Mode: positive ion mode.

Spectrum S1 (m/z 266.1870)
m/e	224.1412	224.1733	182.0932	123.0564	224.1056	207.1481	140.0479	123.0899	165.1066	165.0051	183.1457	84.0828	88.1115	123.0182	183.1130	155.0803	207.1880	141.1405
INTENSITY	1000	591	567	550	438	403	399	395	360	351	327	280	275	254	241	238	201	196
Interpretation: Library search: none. No formula scored well. Losses from the precursor: C3H6 to 224.1412. Small ions: 123.0182 C5H3N2O2+, 88.1115 C5H14N+. Retention time: 9 s.

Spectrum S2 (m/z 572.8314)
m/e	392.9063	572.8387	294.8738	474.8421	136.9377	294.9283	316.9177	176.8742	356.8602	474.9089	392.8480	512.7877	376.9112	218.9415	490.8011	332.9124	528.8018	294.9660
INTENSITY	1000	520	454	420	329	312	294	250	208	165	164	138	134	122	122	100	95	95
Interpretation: Reads as inorganic or metal-containing ion. Retention time: 26 s.

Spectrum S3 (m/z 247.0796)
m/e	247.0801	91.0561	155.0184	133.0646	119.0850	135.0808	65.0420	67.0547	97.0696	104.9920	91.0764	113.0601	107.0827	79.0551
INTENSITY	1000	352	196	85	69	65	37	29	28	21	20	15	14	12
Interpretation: Best ion formula, uncertain: C14H15O2S+. Retention time: 37 s.

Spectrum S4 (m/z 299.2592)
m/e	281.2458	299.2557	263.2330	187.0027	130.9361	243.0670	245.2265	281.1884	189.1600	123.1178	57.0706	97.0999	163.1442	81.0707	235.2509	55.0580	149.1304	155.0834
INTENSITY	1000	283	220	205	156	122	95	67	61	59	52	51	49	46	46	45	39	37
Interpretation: Composition C18H35O3+; not identified further. This scan alone may not settle the call. Retention time: 61 s.

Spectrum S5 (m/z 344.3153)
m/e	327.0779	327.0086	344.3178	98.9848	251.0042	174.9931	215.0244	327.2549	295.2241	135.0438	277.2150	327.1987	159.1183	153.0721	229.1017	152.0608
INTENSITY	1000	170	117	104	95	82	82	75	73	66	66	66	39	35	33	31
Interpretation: Best ion formula, uncertain: C20H42NO3+. Much of the strong signal is not assigned to this ion. Retention time: 68 s.

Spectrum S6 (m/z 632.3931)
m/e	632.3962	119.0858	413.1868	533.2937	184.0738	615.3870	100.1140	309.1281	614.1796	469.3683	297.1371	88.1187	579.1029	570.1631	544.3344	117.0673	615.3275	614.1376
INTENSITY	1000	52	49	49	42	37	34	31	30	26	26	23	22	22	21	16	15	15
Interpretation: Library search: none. No formula scored well. Small ions: 119.0858 C9H11+. Retention time: 105 s.

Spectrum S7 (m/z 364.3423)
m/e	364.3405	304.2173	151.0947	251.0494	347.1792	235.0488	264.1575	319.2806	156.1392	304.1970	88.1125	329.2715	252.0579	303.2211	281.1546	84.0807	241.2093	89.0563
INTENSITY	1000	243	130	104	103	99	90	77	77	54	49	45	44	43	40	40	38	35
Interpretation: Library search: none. No formula scored well. Small ions: 156.1392 C9H18NO+, 88.1125 C5H14N+, 84.0807 C5H10N+. Often a marker: 84.0807 (lysine or pipecolate immonium); isomers are possible. Retention time: 111 s.

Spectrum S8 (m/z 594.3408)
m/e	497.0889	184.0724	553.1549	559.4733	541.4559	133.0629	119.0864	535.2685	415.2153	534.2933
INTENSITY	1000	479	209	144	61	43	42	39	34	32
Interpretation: Best ion formula, uncertain: C28H53NO10P+. Retention time: 113 s.

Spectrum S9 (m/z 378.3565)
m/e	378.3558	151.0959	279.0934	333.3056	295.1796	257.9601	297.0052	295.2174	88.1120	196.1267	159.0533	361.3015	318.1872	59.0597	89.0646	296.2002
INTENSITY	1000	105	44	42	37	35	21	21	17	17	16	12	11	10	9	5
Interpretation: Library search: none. No formula scored well. Small ions: 88.1120 C5H14N+, 59.0597 C2H7N2+. Retention time: 134 s.

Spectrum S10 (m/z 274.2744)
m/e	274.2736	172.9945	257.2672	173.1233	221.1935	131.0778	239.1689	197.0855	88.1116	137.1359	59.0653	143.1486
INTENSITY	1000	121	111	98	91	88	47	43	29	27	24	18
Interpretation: Best ion formula, uncertain: C16H36NO2+. Retention time: 137 s.

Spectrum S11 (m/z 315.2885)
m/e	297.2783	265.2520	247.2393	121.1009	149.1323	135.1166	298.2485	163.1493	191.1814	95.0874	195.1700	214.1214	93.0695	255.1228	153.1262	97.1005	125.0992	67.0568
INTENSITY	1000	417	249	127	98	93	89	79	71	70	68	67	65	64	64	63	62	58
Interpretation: Tentatively Octadecanoic acid, 7-hydroxy-, methyl ester, CCCCCCCCCCCC(O)CCCCCC(=O)OC or a related isomer (C19H38O3, [M+H]+). Retention time: 147 s.
Ranked candidates for C19H38O3 [M+H]+: methyl 11-hydroxyoctadecanoate, CCCCCCCC(O)CCCCCCCCCC(=O)OC: 9%; methyl 13-hydroxyoctadecanoate, CCCCCC(O)CCCCCCCCCCCC(=O)OC: 6%; methyl 6-hydroxyoctadecanoate, CCCCCCCCCCCCC(O)CCCCC(=O)OC: 5%; Octadecanoic acid, 7-hydroxy-, methyl ester, CCCCCCCCCCCC(O)CCCCCC(=O)OC: 5%; methyl (9R)-9-hydroxyoctadecanoate, CCCCCCCCCC(O)CCCCCCCC(=O)OC: 4%; none of these: 71%
Peak formulas, by exact mass: 93.0695 C7H9+; 97.1005 C7H13+; 121.1009 C9H13+; 135.1166 C10H15+; 149.1323 C11H17+; 163.1493 C12H19+; 265.2520 C18H33O+; 297.2783 C19H37O2+

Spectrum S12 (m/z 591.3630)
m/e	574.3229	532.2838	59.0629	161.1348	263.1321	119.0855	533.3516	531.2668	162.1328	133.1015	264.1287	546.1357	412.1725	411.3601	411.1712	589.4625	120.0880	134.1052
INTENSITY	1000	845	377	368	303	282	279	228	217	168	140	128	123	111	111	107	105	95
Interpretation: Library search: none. No formula scored well. Small ions: 133.1015 C10H13+, 119.0855 C9H11+. Retention time: 181 s.

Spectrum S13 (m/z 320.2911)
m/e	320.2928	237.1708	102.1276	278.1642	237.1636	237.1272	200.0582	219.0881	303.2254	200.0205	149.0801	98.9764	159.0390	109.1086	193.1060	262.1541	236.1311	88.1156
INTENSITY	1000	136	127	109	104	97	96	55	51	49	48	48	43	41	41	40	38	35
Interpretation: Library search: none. No formula scored well. Small ions: 102.1276 C6H16N+. Retention time: 219 s.

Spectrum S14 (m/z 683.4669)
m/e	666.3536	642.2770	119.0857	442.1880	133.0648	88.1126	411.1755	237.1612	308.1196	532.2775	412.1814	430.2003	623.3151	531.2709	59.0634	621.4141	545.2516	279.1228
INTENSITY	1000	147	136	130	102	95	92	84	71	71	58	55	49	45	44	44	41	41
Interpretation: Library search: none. No formula scored well. Small ions: 119.0857 C9H11+, 88.1126 C5H14N+. Retention time: 256 s.

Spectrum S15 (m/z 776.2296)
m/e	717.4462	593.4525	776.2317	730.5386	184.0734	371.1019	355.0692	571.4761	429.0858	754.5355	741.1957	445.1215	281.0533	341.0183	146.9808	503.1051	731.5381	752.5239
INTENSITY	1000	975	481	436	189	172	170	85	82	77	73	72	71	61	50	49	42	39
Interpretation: Reads as siloxane background ion. This scan alone may not settle the call. Retention time: 330 s.

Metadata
Species: Homo sapiens
Study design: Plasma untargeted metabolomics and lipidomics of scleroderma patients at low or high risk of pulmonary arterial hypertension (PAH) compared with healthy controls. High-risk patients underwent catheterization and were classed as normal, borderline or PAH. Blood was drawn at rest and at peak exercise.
Treatment: rest
Material: plasma
Clinical group: healthy control
Method: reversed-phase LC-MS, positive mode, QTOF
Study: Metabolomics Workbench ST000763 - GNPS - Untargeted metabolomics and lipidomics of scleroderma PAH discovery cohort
